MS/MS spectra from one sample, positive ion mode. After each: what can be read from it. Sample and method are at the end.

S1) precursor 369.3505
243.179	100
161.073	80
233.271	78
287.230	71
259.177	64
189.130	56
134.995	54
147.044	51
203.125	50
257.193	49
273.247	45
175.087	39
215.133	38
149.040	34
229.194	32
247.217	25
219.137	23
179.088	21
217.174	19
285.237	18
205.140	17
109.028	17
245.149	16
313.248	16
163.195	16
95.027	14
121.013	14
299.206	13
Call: The ion is C27H45+. This scan alone may not settle the call. Some main peaks are unassigned, so the spectrum may be mixed. RT = 28.7 min

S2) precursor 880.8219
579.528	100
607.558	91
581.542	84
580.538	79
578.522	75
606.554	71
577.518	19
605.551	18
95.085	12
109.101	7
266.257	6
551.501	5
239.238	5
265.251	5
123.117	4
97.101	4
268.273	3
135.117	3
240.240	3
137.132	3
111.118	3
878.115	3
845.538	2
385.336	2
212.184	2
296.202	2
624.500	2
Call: The ion is C55H108NO6+. The selected precursor is its M+2 isotope peak. RT = 28.7 min

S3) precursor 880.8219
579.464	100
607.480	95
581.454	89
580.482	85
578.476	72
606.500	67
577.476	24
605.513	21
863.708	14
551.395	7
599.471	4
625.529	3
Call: Tentative composition C55H108NO6+. The selected precursor is its M+2 isotope peak. RT = 28.7 min

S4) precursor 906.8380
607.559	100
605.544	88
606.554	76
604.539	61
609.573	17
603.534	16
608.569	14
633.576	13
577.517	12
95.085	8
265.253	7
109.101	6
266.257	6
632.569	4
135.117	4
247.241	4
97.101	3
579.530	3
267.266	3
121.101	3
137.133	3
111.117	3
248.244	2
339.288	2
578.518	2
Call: Tentative composition C57H110NO6+. The selected precursor is its M+2 isotope peak. RT = 28.7 min

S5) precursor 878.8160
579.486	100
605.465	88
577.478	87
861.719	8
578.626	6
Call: Tentative composition C55H108NO6+. Some main peaks are unassigned, so the spectrum may be mixed. RT = 28.8 min

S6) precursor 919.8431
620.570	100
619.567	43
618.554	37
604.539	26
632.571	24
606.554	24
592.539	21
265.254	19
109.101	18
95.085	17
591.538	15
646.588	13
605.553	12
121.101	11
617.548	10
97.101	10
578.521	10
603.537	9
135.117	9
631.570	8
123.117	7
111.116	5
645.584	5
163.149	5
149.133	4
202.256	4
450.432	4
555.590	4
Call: The ion is C57H111N2O6+. This ion alone may not settle the call. RT = 28.8 min

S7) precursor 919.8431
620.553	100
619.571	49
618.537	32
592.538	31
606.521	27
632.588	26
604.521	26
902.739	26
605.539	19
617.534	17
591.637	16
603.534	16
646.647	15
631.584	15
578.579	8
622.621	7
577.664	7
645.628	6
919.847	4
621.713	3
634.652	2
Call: Tentative composition C57H111N2O6+. This ion alone may not settle the call. RT = 28.8 min

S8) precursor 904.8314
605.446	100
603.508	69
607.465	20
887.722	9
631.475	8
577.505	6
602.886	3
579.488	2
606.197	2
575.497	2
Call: Tentative composition C57H110NO6+. Some main peaks are unassigned, so the spectrum may be mixed. RT = 28.8 min

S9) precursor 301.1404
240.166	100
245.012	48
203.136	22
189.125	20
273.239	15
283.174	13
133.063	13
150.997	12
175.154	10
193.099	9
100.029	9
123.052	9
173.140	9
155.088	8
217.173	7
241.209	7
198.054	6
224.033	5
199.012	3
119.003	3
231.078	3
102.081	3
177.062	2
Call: Tentative composition C16H22NaO4+. This scan alone may not settle the call. Some main peaks are unassigned, so the spectrum may be mixed. RT = 28.8 min

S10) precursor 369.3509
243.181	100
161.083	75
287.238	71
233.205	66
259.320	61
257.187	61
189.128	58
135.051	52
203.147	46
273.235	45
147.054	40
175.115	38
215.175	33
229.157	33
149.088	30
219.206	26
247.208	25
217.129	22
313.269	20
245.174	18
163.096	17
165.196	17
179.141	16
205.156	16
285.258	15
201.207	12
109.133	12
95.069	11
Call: The ion is C27H45+. This scan alone may not settle the call. Some main peaks are unassigned, so the spectrum may be mixed. RT = 28.9 min

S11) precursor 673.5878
673.590	100	C45H78NaO2+ (precursor)
305.246	60	C18H34NaO2+
369.352	11	C27H45+
161.133	2
147.117	2
175.148	2
135.117	1
149.133	1
Call: Likely formula C45H78O2 ([M+Na]+, ion C45H78NaO2+). Class: Steroids and steroid derivatives. Confidence 0.81. RT = 29.0 min

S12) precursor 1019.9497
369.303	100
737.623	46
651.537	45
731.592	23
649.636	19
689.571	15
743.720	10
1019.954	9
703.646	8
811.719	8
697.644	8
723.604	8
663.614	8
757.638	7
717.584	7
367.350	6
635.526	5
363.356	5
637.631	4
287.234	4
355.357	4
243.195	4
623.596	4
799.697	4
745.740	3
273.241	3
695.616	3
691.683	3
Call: Tentative composition C72H123O2+. This scan alone may not settle the call. Some main peaks are unassigned, so the spectrum may be mixed. RT = 29.0 min

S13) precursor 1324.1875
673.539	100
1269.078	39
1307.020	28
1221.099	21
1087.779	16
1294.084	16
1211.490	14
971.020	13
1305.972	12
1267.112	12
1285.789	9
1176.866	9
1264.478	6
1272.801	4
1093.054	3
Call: Tentative composition C90H156NaO4+. This ion alone may not settle the call. RT = 29.0 min

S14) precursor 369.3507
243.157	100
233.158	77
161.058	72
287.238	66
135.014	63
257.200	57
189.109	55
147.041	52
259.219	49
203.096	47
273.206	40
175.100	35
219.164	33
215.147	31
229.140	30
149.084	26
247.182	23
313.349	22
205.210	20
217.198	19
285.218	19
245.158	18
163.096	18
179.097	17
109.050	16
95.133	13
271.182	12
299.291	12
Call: The ion is C27H45+. This scan alone may not settle the call. Some main peaks are unassigned, so the spectrum may be mixed. RT = 29.1 min

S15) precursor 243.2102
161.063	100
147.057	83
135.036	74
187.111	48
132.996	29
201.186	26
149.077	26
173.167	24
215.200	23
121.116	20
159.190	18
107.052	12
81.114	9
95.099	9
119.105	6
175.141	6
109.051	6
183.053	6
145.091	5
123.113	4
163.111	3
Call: The ion is C18H27+. This scan alone may not settle the call. Some main peaks are unassigned, so the spectrum may be mixed. RT = 29.1 min

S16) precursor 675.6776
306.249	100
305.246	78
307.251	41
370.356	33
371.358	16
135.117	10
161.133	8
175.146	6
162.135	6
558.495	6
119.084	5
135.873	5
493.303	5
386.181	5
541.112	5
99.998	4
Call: By mass alone: 161.133 C12H17+, 135.117 C10H15+. RT = 29.1 min

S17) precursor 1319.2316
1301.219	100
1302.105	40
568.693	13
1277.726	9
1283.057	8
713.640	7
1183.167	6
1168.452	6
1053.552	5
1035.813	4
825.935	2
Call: The ion is C90H160NO4+. This ion alone may not settle the call. RT = 29.1 min

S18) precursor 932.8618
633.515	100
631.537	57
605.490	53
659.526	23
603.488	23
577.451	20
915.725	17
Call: Tentative composition C59H114NO6+. Some main peaks are unassigned, so the spectrum may be mixed. RT = 29.1 min

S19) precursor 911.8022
911.805	100	C57H108NaO6+ (precursor)
627.533	18	C39H72NaO4+
605.551	17	C39H73O4+
607.566	9	C39H75O4+
629.549	8
628.536	6
606.554	6
630.552	3
608.570	3
633.582	2	C41H77O4+
655.565	2	C41H76NaO4+
599.503	1	C37H68NaO4+
95.085	1	C7H11+
109.101	1	C8H13+
577.520	1	C37H69O4+
267.268	1	C18H35O+
265.253	1	C18H33O+
579.534	1
601.517	1
97.101	1	C7H13+
656.565	1
634.586	1
123.117	1
111.117	1
Call: Likely formula C57H108O6 ([M+Na]+, ion C57H108NaO6+). Class: Glycerolipids. Confidence 0.87. RT = 29.2 min

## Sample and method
Sample origin: Homo sapiens
Instrument: LTQ Velos ETD
Material: blood plasma
Method: LC-MS/MS lipidomics positive mode
Clinical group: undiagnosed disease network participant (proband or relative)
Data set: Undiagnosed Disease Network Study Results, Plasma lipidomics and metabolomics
